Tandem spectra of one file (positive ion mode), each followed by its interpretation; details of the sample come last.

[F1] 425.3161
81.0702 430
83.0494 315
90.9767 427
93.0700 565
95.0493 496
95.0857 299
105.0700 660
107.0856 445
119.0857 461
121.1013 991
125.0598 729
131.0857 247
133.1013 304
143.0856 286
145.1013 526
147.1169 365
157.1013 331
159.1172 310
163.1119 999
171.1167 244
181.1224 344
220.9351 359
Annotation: Fragments with one fitting formula: 171.1167 C13H15+, 163.1119 C11H15O+, 159.1172 C12H15+, 157.1013 C12H13+, 147.1169 C11H15+, 145.1013 C11H13+, 143.0856 C11H11+, 133.1013 C10H13+, 131.0857 C10H11+, 125.0598 C7H9O2+, 121.1013 C9H13+, 119.0857 C9H11+, 107.0856 C8H11+, 105.0700 C8H9+, 95.0857 C7H11+, 95.0493 C6H7O+, 93.0700 C7H9+, 83.0494 C5H7O+, 81.0702 C6H9+. Candidate ion formulas, none certain: C27H41N2O2+ (score 0.36, explains 91%). tR 5.7 min.

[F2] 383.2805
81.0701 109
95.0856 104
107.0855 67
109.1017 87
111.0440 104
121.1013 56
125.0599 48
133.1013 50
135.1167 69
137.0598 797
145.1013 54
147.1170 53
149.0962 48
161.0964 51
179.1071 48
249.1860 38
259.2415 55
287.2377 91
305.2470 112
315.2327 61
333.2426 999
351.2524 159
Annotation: Ion C22H39O5+, likely [M+H]+ of C22H38O5; structure open. tR 5.9 min.
Annotated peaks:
351.2524 C21H35O4+
333.2426 C21H33O3+
315.2327 C21H31O2+
305.2470 C20H33O2+
287.2377 C20H31O+
259.2415 C19H31+
179.1071 C11H15O2+
161.0964 C11H13O+
149.0962 C10H13O+
147.1170 C11H15+
145.1013 C11H13+
137.0598 C8H9O2+
135.1167 C10H15+
133.1013 C10H13+
125.0599 C7H9O2+
121.1013 C9H13+
111.0440 C6H7O2+
109.1017 C8H13+
107.0855 C8H11+
95.0856 C7H11+
81.0701 C6H9+

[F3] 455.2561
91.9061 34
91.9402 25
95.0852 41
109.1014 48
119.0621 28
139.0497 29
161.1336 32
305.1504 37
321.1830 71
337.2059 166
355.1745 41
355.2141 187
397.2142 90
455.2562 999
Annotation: The ion is C29H36NaO3+. Another ion of the same compound would help confirm this. tR 5.8 min.

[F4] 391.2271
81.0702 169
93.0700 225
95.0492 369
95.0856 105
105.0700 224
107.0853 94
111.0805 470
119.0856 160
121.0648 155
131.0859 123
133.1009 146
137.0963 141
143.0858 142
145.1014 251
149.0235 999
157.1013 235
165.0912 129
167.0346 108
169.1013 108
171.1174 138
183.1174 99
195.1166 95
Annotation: Candidate ion formulas, none certain: C26H31O3+ (score 0.88, explains 96%). If C26H31O3+: peaks explained: 195.1166 C15H15+, 183.1174 C14H15+, 171.1174 C13H15+, 169.1013 C13H13+, 165.0912 C10H13O2+, 157.1013 C12H13+, 149.0235 C8H5O3+, 145.1014 C11H13+, 143.0858 C11H11+, 137.0963 C9H13O+, 133.1009 C10H13+, 131.0859 C10H11+, 121.0648 C8H9O+, 119.0856 C9H11+, 111.0805 C7H11O+, 107.0853 C8H11+, 105.0700 C8H9+, 95.0856 C7H11+, 95.0492 C6H7O+, 93.0700 C7H9+, 81.0702 C6H9+. tR 5.7 min.

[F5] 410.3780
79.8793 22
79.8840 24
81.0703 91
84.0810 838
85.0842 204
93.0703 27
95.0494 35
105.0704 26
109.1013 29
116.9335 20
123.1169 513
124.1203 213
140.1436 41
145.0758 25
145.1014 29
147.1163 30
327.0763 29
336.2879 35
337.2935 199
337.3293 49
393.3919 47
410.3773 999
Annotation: Fragments with one fitting formula: 123.1169 C9H15+, 84.0810 C5H10N+, 81.0703 C6H9+. Candidate ion formulas, none certain: C29H48N+ (score 0.37, explains 51%). tR 5.8 min.

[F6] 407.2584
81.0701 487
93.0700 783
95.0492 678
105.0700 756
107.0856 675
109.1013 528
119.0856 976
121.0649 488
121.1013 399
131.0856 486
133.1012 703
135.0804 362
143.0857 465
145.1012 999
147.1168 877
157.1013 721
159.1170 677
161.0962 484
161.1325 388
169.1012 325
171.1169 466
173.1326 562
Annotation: Tentative composition C27H35O3+. A better scan would help confirm this. tR 5.8 min.
Annotated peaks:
173.1326 C13H17+
171.1169 C13H15+
169.1012 C13H13+
161.1325 C12H17+
161.0962 C11H13O+
159.1170 C12H15+
157.1013 C12H13+
147.1168 C11H15+
145.1012 C11H13+
143.0857 C11H11+
135.0804 C9H11O+
133.1012 C10H13+
131.0856 C10H11+
121.1013 C9H13+
121.0649 C8H9O+
119.0856 C9H11+
109.1013 C8H13+
107.0856 C8H11+
105.0700 C8H9+
95.0492 C6H7O+
93.0700 C7H9+
81.0701 C6H9+

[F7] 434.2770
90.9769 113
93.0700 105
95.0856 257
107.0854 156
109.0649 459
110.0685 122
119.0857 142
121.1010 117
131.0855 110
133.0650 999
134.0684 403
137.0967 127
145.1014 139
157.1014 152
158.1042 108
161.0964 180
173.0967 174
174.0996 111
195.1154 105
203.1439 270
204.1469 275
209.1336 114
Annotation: Fragments with one fitting formula: 157.1014 C12H13+, 145.1014 C11H13+, 137.0967 C9H13O+, 131.0855 C10H11+, 121.1010 C9H13+, 119.0857 C9H11+, 109.0649 C7H9O+, 107.0854 C8H11+, 95.0856 C7H11+, 93.0700 C7H9+. tR 5.9 min.

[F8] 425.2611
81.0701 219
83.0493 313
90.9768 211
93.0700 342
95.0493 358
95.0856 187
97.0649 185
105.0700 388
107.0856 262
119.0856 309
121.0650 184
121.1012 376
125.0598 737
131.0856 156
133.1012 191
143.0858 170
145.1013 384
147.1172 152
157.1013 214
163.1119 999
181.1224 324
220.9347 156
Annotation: Fragments with one fitting formula: 163.1119 C11H15O+, 157.1013 C12H13+, 147.1172 C11H15+, 145.1013 C11H13+, 143.0858 C11H11+, 133.1012 C10H13+, 131.0856 C10H11+, 125.0598 C7H9O2+, 121.1012 C9H13+, 121.0650 C8H9O+, 119.0856 C9H11+, 107.0856 C8H11+, 105.0700 C8H9+, 97.0649 C6H9O+, 95.0856 C7H11+, 95.0493 C6H7O+, 93.0700 C7H9+, 83.0493 C5H7O+, 81.0701 C6H9+. tR 5.7 min.

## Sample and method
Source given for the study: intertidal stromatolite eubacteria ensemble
Mass spectrometer: Q Exactive
Preparation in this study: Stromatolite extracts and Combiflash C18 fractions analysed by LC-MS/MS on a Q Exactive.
Setting: intertidal pool
Dataset: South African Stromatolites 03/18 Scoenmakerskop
